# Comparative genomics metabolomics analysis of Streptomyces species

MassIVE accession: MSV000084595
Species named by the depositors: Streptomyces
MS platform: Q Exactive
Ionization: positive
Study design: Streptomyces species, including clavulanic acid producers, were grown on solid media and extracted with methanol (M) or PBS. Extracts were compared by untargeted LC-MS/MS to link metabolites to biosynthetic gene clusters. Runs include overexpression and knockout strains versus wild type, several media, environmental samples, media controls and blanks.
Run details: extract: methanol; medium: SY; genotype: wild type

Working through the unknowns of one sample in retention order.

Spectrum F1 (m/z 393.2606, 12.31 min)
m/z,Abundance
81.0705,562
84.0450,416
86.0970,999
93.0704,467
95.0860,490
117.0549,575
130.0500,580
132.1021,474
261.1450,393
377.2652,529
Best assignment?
Small ions: 132.1021 C6H14NO2+, 130.0500 C5H8NO3+, 117.0549 C5H9O3+, 95.0860 C7H11+, 93.0704 C7H9+, 86.0970 C5H12N+, 84.0450 C4H6NO+, 81.0705 C6H9+.

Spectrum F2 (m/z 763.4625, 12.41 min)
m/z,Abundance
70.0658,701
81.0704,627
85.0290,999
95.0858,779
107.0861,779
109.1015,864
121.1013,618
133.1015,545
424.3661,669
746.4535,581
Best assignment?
Small ions: 133.1015 C10H13+, 121.1013 C9H13+, 109.1015 C8H13+, 107.0861 C8H11+, 95.0858 C7H11+, 85.0290 C4H5O2+, 81.0704 C6H9+.

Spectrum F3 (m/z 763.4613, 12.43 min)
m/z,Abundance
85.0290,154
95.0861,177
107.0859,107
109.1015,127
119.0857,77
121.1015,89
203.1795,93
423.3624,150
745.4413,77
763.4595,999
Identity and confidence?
Small ions: 121.1015 C9H13+, 119.0857 C9H11+, 109.1015 C8H13+, 107.0859 C8H11+, 95.0861 C7H11+, 85.0290 C4H5O2+.

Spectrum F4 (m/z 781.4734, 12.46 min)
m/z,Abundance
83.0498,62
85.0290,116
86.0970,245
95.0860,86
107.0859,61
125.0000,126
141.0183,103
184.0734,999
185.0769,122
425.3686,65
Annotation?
Small ions: 141.0183 C6H5O4+, 107.0859 C8H11+, 95.0860 C7H11+, 86.0970 C5H12N+, 85.0290 C4H5O2+.

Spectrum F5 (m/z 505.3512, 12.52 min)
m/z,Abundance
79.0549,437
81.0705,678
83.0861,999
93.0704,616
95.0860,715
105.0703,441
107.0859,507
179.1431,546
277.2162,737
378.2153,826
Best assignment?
Small ions: 107.0859 C8H11+, 105.0703 C8H9+, 95.0860 C7H11+, 93.0704 C7H9+, 83.0861 C6H11+, 79.0549 C6H7+.

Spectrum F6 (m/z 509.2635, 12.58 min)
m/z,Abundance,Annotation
81.0705,473,C6H9+
91.0548,460,C7H7+
93.0704,512,C7H9+
100.0398,531,C4H6NO2+
105.0702,479,C8H9+
107.0860,511,C8H11+
121.1014,495,C9H13+
147.1168,588,C11H15+
418.2011,999,C26H28NO4+ (C3H9NO2 lost)
491.2560,586,C29H35N2O5+ (H2O lost)
Annotation?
Likely formula C29H36N2O6 ([M+H]+, ion C29H37N2O6+).

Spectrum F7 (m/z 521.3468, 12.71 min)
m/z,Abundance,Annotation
79.0548,331,C6H7+
81.0705,409,C6H9+
93.0704,432,C7H9+
97.1016,589,C7H13+
107.0859,402,C8H11+
125.0962,452,C8H13O+
179.1430,721,C12H19O+
227.1277,473,C12H19O4+
277.2161,739,C18H29O2+
521.3484,999,C30H49O7+ precursor
Best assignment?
Best ion formula, uncertain: C30H49O7+.

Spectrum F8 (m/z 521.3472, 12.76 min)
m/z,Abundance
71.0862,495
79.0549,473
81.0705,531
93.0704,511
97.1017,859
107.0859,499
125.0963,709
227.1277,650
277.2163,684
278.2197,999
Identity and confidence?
Small ions: 125.0963 C8H13O+, 107.0859 C8H11+, 97.1017 C7H13+, 93.0704 C7H9+.

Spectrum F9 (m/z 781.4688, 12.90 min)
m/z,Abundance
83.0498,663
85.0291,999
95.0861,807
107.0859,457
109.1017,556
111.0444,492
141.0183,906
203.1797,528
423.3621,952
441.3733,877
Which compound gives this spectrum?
Small ions: 141.0183 C6H5O4+, 111.0444 C6H7O2+, 109.1017 C8H13+, 107.0859 C8H11+, 95.0861 C7H11+.

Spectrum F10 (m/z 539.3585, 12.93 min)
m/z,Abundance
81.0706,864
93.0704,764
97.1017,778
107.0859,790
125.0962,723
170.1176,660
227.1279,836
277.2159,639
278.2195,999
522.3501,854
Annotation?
Small ions: 170.1176 C9H16NO2+, 125.0962 C8H13O+, 107.0859 C8H11+, 97.1017 C7H13+, 93.0704 C7H9+.

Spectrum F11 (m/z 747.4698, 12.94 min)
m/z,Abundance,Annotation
93.0702,192,C7H9+
95.0860,197,C7H11+
107.0859,705,C8H11+
109.1016,212,C8H13+
123.0806,331,C8H11O+
125.0963,999,C8H13O+
135.0807,214,C9H11O+
149.0962,737,C10H13O+
153.0910,340,C9H13O2+
731.4387,287,C41H63O11+ (CH4 lost)
Which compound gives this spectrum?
Best ion formula, uncertain: C42H67O11+. This scan alone may not settle the call.

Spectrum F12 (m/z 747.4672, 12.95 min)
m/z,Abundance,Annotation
95.0861,190,C7H11+
107.0860,624,C8H11+
109.0652,176,C7H9O+
109.1016,253,C8H13+
123.0807,353,C8H11O+
125.0963,999,C8H13O+
135.0805,217,C9H11O+
149.0961,705,C10H13O+
153.0911,314,C9H13O2+
731.4418,224,
Best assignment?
Best ion formula, uncertain: C42H67O11+. This scan alone may not settle the call.

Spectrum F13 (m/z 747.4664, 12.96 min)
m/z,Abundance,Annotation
95.0860,204,C7H11+
107.0860,675,C8H11+
109.1017,249,C8H13+
123.0806,362,C8H11O+
125.0964,999,C8H13O+
135.0806,240,C9H11O+
149.0962,755,C10H13O+
153.0911,340,C9H13O2+
247.1694,230,C16H23O2+
503.3352,203,
What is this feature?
Best ion formula, uncertain: C42H67O11+. This scan alone may not settle the call.

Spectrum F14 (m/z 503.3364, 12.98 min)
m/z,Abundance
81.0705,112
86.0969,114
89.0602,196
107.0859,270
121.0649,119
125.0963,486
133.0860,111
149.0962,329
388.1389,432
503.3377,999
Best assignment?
Small ions: 149.0962 C10H13O+, 133.0860 C6H13O3+, 125.0963 C8H13O+, 121.0649 C8H9O+, 107.0859 C8H11+, 89.0602 C4H9O2+, 86.0969 C5H12N+, 81.0705 C6H9+.

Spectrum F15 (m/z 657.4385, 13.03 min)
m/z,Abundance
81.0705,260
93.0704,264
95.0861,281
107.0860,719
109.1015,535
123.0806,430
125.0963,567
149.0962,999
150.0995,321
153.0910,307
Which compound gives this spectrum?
Small ions: 149.0962 C10H13O+, 125.0963 C8H13O+, 123.0806 C8H11O+, 109.1015 C8H13+, 107.0860 C8H11+, 95.0861 C7H11+, 93.0704 C7H9+.

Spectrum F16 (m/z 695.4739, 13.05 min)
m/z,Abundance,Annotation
81.0704,763,C6H9+
93.0704,738,C7H9+
95.0860,999,C7H11+
107.0859,856,C8H11+
109.1015,795,C8H13+
123.1169,573,C9H15+
125.0963,829,C8H13O+
129.0911,814,C7H13O2+
133.1013,728,C10H13+
169.1223,614,C10H17O2+
Which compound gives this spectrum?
Best ion formula, uncertain: C39H67O10+.
Candidates for C39H66O10 [M+H]+, with the chance of each: CC1CC(C)C(O)(CO)OC1C1CC(C)C(C2(C)CCC(C3(C)CC(C)C4(OC(CC5CCC(C)C(C(C)C(=O)O)O5)CCC4C)O3)O2)O1, p=0.04; COC1CC(CC2CCC(C)C(C(C)C(=O)O)O2)OC2(OC(C)(C3CCC(C)(C4OC(C5OC(O)C(C)CC5C)CC4C)O3)CC2C)C1C, p=0.04; CC(=CC(C)C(=O)O)CCC(O)CC1CC(O)C(C)C2(O1)OC(C)(C1CCC(C)(C3OC(C4OC(CO)C(C)CC4C)CC3C)O1)CC2C, p=0.04; other, p=0.88

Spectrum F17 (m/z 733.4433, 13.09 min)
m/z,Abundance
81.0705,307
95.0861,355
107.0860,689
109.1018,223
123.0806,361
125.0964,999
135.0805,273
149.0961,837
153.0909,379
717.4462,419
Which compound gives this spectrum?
Small ions: 149.0961 C10H13O+, 135.0805 C9H11O+, 125.0964 C8H13O+, 123.0806 C8H11O+, 109.1018 C8H13+, 107.0860 C8H11+, 95.0861 C7H11+, 81.0705 C6H9+.

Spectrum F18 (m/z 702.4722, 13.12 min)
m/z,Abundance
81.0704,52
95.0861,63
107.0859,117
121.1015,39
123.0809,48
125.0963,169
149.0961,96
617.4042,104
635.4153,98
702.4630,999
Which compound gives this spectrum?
Small ions: 149.0961 C10H13O+, 125.0963 C8H13O+, 123.0809 C8H11O+, 121.1015 C9H13+, 107.0859 C8H11+, 95.0861 C7H11+, 81.0704 C6H9+.

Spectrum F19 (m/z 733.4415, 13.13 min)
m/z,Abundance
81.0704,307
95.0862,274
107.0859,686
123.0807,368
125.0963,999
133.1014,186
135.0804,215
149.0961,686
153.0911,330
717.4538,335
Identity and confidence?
Small ions: 149.0961 C10H13O+, 135.0804 C9H11O+, 133.1014 C10H13+, 125.0963 C8H13O+, 123.0807 C8H11O+, 107.0859 C8H11+, 95.0862 C7H11+, 81.0704 C6H9+. Ranked ion formulas (unconfirmed): C43H61N2O8+, score 0.16.

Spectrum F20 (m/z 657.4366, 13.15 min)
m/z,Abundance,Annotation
107.0860,651,C8H11+
109.0651,184,C7H9O+
109.1016,368,C8H13+
123.0807,434,C8H11O+
125.0963,529,C8H13O+
135.0806,243,C9H11O+
149.0963,999,C10H13O+
150.0996,351,
153.0911,353,C9H13O2+
640.4292,193,
What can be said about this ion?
[M+H]+ of C39H60O8; a weak lead is C=CC=CCCC1OC2CCC3(C)OC4C(O)CC5(C)OC(CCC=C(C)C(C)=CC=O)C(C)CC5OC4CC3OC2CCC1(C)O or something close to it.
Candidates for C39H60O8 [M+H]+, with the chance of each: C=CC=CCCC1OC2CCC3(C)OC4C(O)CC5(C)OC(CCC=C(C)C(C)=CC=O)C(C)CC5OC4CC3OC2CCC1(C)O, p=0.17; C=CC=CCCC1CC(C)(O)CC2OC3CC4OC5CC(C)C(CCC=C(C)C(C)=CC=O)OC5(C)CC(O)C4OC3(C)CCC2O1, p=0.10; other, p=0.73

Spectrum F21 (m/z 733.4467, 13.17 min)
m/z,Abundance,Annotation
81.0706,228,C6H9+
95.0861,249,C7H11+
107.0860,736,C8H11+
123.0808,359,C8H11O+
125.0964,999,C8H13O+
135.0806,264,C9H11O+
149.0963,760,C10H13O+
153.0912,387,C9H13O2+
247.1694,240,C16H23O2+
717.4487,758,
What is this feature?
Best ion formula, uncertain: C39H66NaO11+. This scan alone may not settle the call.
Candidates for C39H66O11 [M+Na]+, with the chance of each: O-Demethylabierixin, CC(=CC(C)C(=O)O)CCC(O)CC1CC(O)C(C)C2(O1)OC(C)(C1CCC(C)(C3OC(C4OC(O)(CO)C(C)CC4C)CC3C)O1)CC2C, p=0.12; CC1CC(C)C(O)(CO)OC1C1CC(C)C(C2(C)CCC(C3(C)CC(C)C4(OC(CC5CCC(C)C(C(C)C(=O)O)O5)CC(O)C4C)O3)O2)O1 (in silico), p=0.09; other, p=0.79

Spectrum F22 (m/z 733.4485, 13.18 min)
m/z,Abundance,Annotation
95.0861,208,C7H11+
107.0860,722,C8H11+
109.0652,232,C7H9O+
123.0807,317,C8H11O+
125.0964,999,C8H13O+
149.0963,665,C10H13O+
153.0910,289,C9H13O2+
476.3071,290,
477.3095,390,
717.4474,968,
Identity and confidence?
Likely formula C39H66O11 ([M+Na]+, ion C39H66NaO11+). This scan alone may not settle the call.
Candidates for C39H66O11 [M+Na]+, with the chance of each: O-Demethylabierixin, CC(=CC(C)C(=O)O)CCC(O)CC1CC(O)C(C)C2(O1)OC(C)(C1CCC(C)(C3OC(C4OC(O)(CO)C(C)CC4C)CC3C)O1)CC2C, p=0.17; CC1CC(C)C(O)(CO)OC1C1CC(C)C(C2(C)CCC(C3(C)CC(C)C4(OC(CC5CCC(C)C(C(C)C(=O)O)O5)CC(O)C4C)O3)O2)O1 (in silico), p=0.12; other, p=0.71

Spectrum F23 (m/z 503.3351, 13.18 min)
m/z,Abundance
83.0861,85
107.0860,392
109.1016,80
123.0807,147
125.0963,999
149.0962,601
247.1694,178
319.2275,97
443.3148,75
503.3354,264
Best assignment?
Ranked ion formulas (unconfirmed): C30H47O6+, score 0.76. If C30H47O6+: peaks explained: 319.2275 C20H31O3+, 247.1694 C16H23O2+, 149.0962 C10H13O+, 125.0963 C8H13O+, 123.0807 C8H11O+, 109.1016 C8H13+, 107.0860 C8H11+, 83.0861 C6H11+.

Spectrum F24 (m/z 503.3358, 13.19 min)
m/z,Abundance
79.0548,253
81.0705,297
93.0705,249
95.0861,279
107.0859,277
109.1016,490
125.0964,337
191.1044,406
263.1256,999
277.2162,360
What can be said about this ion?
Small ions: 125.0964 C8H13O+, 109.1016 C8H13+, 107.0859 C8H11+, 95.0861 C7H11+, 93.0705 C7H9+, 79.0548 C6H7+.

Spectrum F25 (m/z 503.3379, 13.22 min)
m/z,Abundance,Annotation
83.0498,84,C5H7O+
107.0859,422,C8H11+
109.0651,73,C7H9O+
123.0807,131,C8H11O+
125.0963,999,C8H13O+
149.0961,569,C10H13O+
209.1535,83,C13H21O2+
247.1693,176,C16H23O2+
319.2266,90,C20H31O3+ (C10H16O3 lost)
503.3350,205,C30H47O6+ precursor
What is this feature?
Best ion formula, uncertain: C30H47O6+. This scan alone may not settle the call.

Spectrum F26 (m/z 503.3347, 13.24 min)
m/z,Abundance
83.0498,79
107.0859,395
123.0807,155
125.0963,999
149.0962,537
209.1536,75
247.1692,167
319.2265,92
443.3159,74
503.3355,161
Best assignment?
Small ions: 149.0962 C10H13O+, 125.0963 C8H13O+, 123.0807 C8H11O+, 107.0859 C8H11+, 83.0498 C5H7O+. Ranked ion formulas (unconfirmed): C28H48NaO6+, score 0.10.

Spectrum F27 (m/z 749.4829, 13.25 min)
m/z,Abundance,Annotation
107.0860,629,C8H11+
108.0892,218,
109.0652,200,C7H9O+
109.1015,232,C8H13+
123.0808,373,C8H11O+
125.0963,999,C8H13O+
126.0997,351,
149.0961,738,C10H13O+
150.0995,370,
153.0911,281,C9H13O2+
What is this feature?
The ion is C42H69O11+. This scan alone may not settle the call.

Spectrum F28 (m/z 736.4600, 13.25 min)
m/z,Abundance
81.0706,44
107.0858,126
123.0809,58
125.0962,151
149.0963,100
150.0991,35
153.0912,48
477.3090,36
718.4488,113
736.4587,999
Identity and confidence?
Small ions: 153.0912 C9H13O2+, 149.0963 C10H13O+, 125.0962 C8H13O+, 123.0809 C8H11O+, 107.0858 C8H11+.

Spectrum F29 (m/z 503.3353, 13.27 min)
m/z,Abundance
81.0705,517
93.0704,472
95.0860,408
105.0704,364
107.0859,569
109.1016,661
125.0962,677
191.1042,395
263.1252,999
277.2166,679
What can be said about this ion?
Small ions: 125.0962 C8H13O+, 109.1016 C8H13+, 107.0859 C8H11+, 105.0704 C8H9+, 95.0860 C7H11+, 93.0704 C7H9+, 81.0705 C6H9+.

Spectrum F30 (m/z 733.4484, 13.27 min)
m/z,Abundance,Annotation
107.0860,705,C8H11+
109.0650,219,C7H9O+
123.0806,375,C8H11O+
125.0963,999,C8H13O+
135.0804,242,C9H11O+
149.0962,726,C10H13O+
153.0910,383,C9H13O2+
247.1694,214,C16H23O2+
477.3092,242,
717.4461,671,
Best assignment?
Likely formula C39H66O11 ([M+Na]+, ion C39H66NaO11+). This scan alone may not settle the call.
Candidates for C39H66O11 [M+Na]+, with the chance of each: O-Demethylabierixin, CC(=CC(C)C(=O)O)CCC(O)CC1CC(O)C(C)C2(O1)OC(C)(C1CCC(C)(C3OC(C4OC(O)(CO)C(C)CC4C)CC3C)O1)CC2C, p=0.17; CC1CC(C)C(O)(CO)OC1C1CC(C)C(C2(C)CCC(C3(C)CC(C)C4(OC(CC5CCC(C)C(C(C)C(=O)O)O5)CC(O)C4C)O3)O2)O1 (in silico), p=0.12; other, p=0.71

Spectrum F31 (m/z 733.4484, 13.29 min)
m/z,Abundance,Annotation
81.0706,224,C6H9+
107.0860,581,C8H11+
109.0651,162,C7H9O+
123.0806,359,C8H11O+
125.0963,999,C8H13O+
135.0806,203,C9H11O+
149.0962,656,C10H13O+
153.0910,343,C9H13O2+
247.1691,174,C16H23O2+
717.4472,337,
Best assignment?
Likely formula C39H66O11 ([M+Na]+, ion C39H66NaO11+). This scan alone may not settle the call.
Candidates for C39H66O11 [M+Na]+, with the chance of each: O-Demethylabierixin, CC(=CC(C)C(=O)O)CCC(O)CC1CC(O)C(C)C2(O1)OC(C)(C1CCC(C)(C3OC(C4OC(O)(CO)C(C)CC4C)CC3C)O1)CC2C, p=0.15; CC1CC(C)C(O)(CO)OC1C1CC(C)C(C2(C)CCC(C3(C)CC(C)C4(OC(CC5CCC(C)C(C(C)C(=O)O)O5)CC(O)C4C)O3)O2)O1 (in silico), p=0.11; other, p=0.74

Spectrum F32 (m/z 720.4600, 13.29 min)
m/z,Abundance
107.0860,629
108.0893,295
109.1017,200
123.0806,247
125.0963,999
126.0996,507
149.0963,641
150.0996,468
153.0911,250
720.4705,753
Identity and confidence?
Small ions: 149.0963 C10H13O+, 125.0963 C8H13O+, 123.0806 C8H11O+, 109.1017 C8H13+, 107.0860 C8H11+.

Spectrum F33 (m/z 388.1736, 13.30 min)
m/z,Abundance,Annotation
70.0659,139,C4H8N+
86.0970,116,C5H12N+
105.0704,185,C8H9+
248.0895,715,C11H15NNaO4+ (C8H12O2 lost)
292.0799,144,C12H15NNaO6+ (C7H12 lost)
310.0897,901,
326.1727,884,C18H25NNaO3+ (CH2O3 lost)
342.1678,171,C18H25NNaO4+ (CH2O2 lost)
370.1626,236,C19H25NNaO5+ (H2O lost)
388.1742,999,C19H27NNaO6+ precursor
Best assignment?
Likely formula C19H27NO6 ([M+Na]+, ion C19H27NNaO6+).
Candidates for C19H27NO6 [M+Na]+, with the chance of each: Harzianic acid, CCCC=CC=CC(O)=C1C(=O)C(CC(O)(C(=O)O)C(C)C)N(C)C1=O, p=0.44; CCCC=CC=CC(O)=C1C(=O)NC(CC(O)(C(=O)O)C(C)CC)C1=O (in silico), p=0.03; other, p=0.53

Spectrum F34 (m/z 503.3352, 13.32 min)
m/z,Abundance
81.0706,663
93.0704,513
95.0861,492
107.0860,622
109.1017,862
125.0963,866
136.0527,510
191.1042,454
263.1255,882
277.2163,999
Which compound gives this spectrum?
Small ions: 125.0963 C8H13O+, 109.1017 C8H13+, 107.0860 C8H11+, 95.0861 C7H11+, 93.0704 C7H9+.
